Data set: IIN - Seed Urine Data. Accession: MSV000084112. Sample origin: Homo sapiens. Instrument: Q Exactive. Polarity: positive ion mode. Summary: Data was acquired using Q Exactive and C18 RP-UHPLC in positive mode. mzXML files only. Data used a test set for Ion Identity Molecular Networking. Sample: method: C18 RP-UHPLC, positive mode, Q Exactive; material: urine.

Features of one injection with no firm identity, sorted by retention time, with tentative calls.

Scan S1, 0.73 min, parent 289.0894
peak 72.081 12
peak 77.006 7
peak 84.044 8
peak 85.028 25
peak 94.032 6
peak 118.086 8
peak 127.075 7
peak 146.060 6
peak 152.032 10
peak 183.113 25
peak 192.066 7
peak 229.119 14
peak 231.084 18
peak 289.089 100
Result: By mass alone: 127.075 C7H11O2+, 118.086 C5H12NO2+, 85.028 C4H5O2+, 84.044 C4H6NO+, 72.081 C4H10N+. Often a marker: 84.044 (glutamate or glutamine fragment); isomers are possible. No formula scored well. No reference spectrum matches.

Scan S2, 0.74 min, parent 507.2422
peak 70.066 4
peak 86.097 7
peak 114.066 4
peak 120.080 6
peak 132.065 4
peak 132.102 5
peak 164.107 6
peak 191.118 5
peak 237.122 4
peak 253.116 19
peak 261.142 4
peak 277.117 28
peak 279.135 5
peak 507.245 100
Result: By mass alone: 164.107 C10H14NO+, 132.102 C6H14NO2+, 132.065 C5H10NO3+, 120.080 C8H10N+, 86.097 C5H12N+. Often a marker: 120.080 (phenylalanine immonium), 86.097 (leucine or isoleucine immonium); isomers are possible. No formula scored well. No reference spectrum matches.

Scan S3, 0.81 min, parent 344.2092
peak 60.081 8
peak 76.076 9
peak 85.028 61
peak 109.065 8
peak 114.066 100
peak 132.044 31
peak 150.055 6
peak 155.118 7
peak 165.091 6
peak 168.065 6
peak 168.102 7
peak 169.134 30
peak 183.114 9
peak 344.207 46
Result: By mass alone: 169.134 C9H17N2O+, 114.066 C4H8N3O+, 109.065 C7H9O+, 85.028 C4H5O2+, 76.076 C3H10NO+. Often a marker: 85.028 (the acylcarnitine marker); isomers are possible. No formula scored well. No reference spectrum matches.

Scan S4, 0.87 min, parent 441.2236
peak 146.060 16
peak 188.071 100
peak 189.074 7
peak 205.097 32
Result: Formula candidates: C22H37N2O3S2+ 0.16. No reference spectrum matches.

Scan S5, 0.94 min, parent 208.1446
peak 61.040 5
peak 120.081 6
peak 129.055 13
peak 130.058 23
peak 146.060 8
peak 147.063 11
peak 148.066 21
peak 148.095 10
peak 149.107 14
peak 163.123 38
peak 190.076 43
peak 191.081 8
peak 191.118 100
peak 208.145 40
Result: Losses from the precursor: NH3 to 191.118, CH3NO to 163.123. Assigned ions: 191.118 C11H15N2O+, 163.123 C10H15N2+, 149.107 C9H13N2+, 120.081 C8H10N+. Likely formula C11H17N3O ([M+H]+, ion C11H18N3O+). Estimated probability 0.71.

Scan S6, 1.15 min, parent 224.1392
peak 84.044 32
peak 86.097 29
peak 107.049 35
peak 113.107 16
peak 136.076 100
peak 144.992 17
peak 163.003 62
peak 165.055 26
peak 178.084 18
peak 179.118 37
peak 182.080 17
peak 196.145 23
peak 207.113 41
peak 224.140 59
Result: Losses from the precursor: NH3 to 207.113, CO to 196.145, CH3NO to 179.118. Fragment formulas: 207.113 C11H15N2O2+, 179.118 C10H15N2O+, 136.076 C8H10NO+, 107.049 C7H7O+. Ion formula probably C11H18N3O2+. Estimated probability 0.78.

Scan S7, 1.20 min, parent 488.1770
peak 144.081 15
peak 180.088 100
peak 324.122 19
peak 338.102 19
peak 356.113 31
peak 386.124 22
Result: By mass alone: 144.081 C10H10N+. No formula scored well. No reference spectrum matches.

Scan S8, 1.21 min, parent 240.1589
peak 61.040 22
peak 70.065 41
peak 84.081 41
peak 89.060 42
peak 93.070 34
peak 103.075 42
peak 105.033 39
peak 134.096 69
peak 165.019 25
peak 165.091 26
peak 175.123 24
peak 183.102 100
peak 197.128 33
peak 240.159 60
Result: Ion formula probably C13H22NO3+. This ion alone may not settle the call. Estimated probability 0.52.

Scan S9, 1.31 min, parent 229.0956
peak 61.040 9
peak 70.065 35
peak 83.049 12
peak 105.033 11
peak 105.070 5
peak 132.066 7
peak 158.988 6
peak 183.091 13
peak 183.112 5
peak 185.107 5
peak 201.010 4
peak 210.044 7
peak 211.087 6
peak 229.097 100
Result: Losses from the precursor: CH2O2 to 183.091. Ion formula probably C13H13N2O2+. This scan alone may not settle the call. Estimated probability 0.89.
Structure candidates for C13H12N2O2 [M+H]+, most likely first: 9% CC1=NC(C(=O)O)Cc2c1[nH]c1ccccc21 | 8% 1,4,5,10-tetrahydrophenazine-1-carboxylic acid, O=C(O)C1C=CCC2=C1Nc1ccccc1N2 | 83% none of these

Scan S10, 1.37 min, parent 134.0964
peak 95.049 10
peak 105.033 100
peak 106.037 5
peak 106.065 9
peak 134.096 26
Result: Ion formula probably C9H12N+. Some main peaks are unassigned, so the spectrum may be mixed.

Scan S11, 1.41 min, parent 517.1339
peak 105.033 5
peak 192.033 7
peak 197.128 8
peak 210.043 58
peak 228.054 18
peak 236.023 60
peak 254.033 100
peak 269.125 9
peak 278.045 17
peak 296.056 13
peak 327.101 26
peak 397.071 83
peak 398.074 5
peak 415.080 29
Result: Formula candidates: C17H31N2O12P2+ 0.13. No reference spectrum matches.

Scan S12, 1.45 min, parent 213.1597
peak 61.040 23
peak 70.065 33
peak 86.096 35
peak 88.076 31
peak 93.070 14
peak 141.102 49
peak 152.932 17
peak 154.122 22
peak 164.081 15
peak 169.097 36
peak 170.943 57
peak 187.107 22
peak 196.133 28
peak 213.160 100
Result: Losses from the precursor: NH3 to 196.133. Assigned ions: 169.097 C8H13N2O2+, 141.102 C7H13N2O+. Ion formula probably C11H21N2O2+. Estimated probability 0.59.

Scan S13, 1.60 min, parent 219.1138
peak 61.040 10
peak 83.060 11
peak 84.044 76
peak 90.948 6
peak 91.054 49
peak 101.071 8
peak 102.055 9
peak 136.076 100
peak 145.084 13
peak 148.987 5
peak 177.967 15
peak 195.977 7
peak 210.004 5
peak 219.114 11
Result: Assigned ions: 136.076 C8H10NO+, 84.044 C4H6NO+. Likely formula C12H14N2O2 ([M+H]+, ion C12H15N2O2+). Estimated probability 0.83.

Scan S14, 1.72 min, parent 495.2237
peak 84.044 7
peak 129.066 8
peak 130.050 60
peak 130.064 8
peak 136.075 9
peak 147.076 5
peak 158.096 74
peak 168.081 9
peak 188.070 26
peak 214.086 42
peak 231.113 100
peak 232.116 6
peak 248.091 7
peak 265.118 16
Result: By mass alone: 158.096 C11H12N+, 130.064 C9H8N+, 130.050 C5H8NO3+, 129.066 C5H9N2O2+, 84.044 C4H6NO+. Formula candidates: C26H31N4O6+ 0.09. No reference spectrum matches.

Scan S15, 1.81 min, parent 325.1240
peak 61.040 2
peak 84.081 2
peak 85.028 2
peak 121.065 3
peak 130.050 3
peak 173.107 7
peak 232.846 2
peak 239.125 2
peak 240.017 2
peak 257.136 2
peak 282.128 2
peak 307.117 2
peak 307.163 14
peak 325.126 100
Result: By mass alone: 130.050 C5H8NO3+, 121.065 C8H9O+, 85.028 C4H5O2+, 84.081 C5H10N+. No formula scored well. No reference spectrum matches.

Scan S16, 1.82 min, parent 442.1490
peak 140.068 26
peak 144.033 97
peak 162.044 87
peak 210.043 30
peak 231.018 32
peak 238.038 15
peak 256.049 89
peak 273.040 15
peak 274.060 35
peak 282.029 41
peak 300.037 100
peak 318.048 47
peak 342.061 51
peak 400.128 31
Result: No formula scored well. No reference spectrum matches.

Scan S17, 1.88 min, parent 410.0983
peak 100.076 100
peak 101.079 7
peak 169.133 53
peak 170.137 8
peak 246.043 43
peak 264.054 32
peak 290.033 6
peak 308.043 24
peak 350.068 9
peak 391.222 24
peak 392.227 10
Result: By mass alone: 169.133 C9H17N2O+, 100.076 C5H10NO+. Formula candidates: C17H17FN3O8+ 0.09. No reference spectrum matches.

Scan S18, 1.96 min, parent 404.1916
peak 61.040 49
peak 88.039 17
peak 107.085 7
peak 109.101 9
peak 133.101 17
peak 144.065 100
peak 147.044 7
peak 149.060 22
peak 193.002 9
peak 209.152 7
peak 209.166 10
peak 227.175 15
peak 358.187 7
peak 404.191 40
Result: Ion formula probably C18H30NO9+. This ion alone may not settle the call. Estimated probability 0.52.

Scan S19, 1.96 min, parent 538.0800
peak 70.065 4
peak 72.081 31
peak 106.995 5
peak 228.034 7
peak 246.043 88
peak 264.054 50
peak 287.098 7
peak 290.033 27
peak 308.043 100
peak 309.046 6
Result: By mass alone: 72.081 C4H10N+. Formula candidates: C26H20NO10S+ 0.49. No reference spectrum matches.

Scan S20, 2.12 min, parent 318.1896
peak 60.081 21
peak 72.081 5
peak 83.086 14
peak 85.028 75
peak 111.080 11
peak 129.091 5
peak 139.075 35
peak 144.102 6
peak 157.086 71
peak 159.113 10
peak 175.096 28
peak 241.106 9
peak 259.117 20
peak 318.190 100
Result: Losses from the precursor: C3H9N to 259.117. Fragments: 157.086 C8H13O3+, 85.028 C4H5O2+. A weak lead: CAR 8:1;O2, C15H27NO6, [M+H]+. Estimated probability 0.52.

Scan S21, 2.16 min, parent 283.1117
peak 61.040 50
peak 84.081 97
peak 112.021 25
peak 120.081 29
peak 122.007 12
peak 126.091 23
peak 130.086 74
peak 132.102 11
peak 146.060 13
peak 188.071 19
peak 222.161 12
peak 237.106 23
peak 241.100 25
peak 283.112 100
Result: Losses from the precursor: CH2O2 to 237.106. By mass alone: 132.102 C6H14NO2+, 130.086 C6H12NO2+, 126.091 C7H12NO+, 120.081 C8H10N+, 84.081 C5H10N+. Often a marker: 120.081 (phenylalanine immonium), 84.081 (lysine or pipecolate immonium); isomers are possible. Formula candidates: C13H19N2O3S+ 0.64. Top candidate: [M+H]+ of C13H18N2O3S. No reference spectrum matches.

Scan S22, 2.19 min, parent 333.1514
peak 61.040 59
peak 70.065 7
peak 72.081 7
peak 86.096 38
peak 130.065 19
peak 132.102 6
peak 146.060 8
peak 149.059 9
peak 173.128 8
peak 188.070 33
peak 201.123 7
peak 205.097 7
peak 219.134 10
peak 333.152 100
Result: By mass alone: 173.128 C8H17N2O2+, 130.065 C9H8N+, 86.096 C5H12N+, 72.081 C4H10N+, 70.065 C4H8N+. Often a marker: 130.065 (indole methylene), 86.096 (leucine or isoleucine immonium); isomers are possible. No formula scored well. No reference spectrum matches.

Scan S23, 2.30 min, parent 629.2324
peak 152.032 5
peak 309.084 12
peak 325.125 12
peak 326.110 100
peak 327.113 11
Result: Ion formula probably C30H34N6NaO8+. This ion alone may not settle the call. Estimated probability 0.85.

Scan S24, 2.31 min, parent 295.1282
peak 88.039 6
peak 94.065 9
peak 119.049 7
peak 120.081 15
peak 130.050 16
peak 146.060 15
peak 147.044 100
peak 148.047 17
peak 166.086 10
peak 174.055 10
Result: Losses from the precursor: C5H7NO3 to 166.086. Fragment formulas: 174.055 C10H8NO2+, 166.086 C9H12NO2+, 147.044 C9H7O2+, 146.060 C9H8NO+, 130.050 C5H8NO3+, 120.081 C8H10N+. Likely formula C14H18N2O5 ([M+H]+, ion C14H19N2O5+). Class: Carboxylic acids and derivatives. Estimated probability 0.80.

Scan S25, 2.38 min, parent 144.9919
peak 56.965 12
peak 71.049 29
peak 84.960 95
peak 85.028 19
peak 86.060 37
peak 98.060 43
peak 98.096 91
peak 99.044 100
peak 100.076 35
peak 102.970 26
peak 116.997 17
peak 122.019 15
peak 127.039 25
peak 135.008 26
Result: Losses from the precursor: CO to 116.997. No formula scored well. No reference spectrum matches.

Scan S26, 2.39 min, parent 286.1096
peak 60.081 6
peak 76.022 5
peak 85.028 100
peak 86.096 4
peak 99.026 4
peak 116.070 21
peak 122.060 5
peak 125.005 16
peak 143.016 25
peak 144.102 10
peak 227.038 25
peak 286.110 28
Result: Losses from the precursor: C3H9N to 227.038. Likely formula C13H19NO4S ([M+H]+, ion C13H20NO4S+). Estimated probability 0.70.

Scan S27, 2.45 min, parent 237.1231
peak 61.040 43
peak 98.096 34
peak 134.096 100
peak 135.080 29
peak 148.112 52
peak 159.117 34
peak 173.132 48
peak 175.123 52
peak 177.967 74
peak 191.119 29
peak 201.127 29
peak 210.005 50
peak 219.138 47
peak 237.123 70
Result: Main product ions: 175.123 C11H15N2+, 148.112 C10H14N+, 135.080 C9H11O+, 134.096 C9H12N+, 98.096 C6H12N+. Likely formula C12H16N2O3 ([M+H]+, ion C12H17N2O3+). Estimated probability 0.77.

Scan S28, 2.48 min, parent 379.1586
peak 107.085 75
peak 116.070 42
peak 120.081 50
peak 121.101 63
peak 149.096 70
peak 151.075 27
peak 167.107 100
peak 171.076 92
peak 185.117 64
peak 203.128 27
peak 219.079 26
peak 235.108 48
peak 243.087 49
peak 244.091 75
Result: Losses from the precursor: C6H8O6 to 203.128. By mass alone: 171.076 C7H11N2O3+, 149.096 C10H13O+, 121.101 C9H13+, 120.081 C8H10N+, 107.085 C8H11+. Often a marker: 120.081 (phenylalanine immonium); isomers are possible. No formula scored well. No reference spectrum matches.

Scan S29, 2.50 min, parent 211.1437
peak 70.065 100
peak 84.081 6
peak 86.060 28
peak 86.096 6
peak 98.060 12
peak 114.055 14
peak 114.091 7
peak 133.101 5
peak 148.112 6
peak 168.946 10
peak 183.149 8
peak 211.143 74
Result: Fragments: 183.149 C10H19N2O+, 114.091 C6H12NO+, 114.055 C5H8NO2+, 98.060 C5H8NO+, 86.060 C4H8NO+, 70.065 C4H8N+. Tentatively Cyclo(proline-leucine), CC(C)CC1NC(=O)C2CCCN2C1=O or a related isomer (C11H18N2O2, [M+H]+). Class: Carboxylic acids and derivatives. Estimated probability 0.63.
Structure candidates for C11H18N2O2 [M+H]+, most likely first: 63% Cyclo(proline-leucine), CC(C)CC1NC(=O)C2CCCN2C1=O | 7% CC(C)CC1C(=O)NC2CCCN2C1=O | 30% none of these
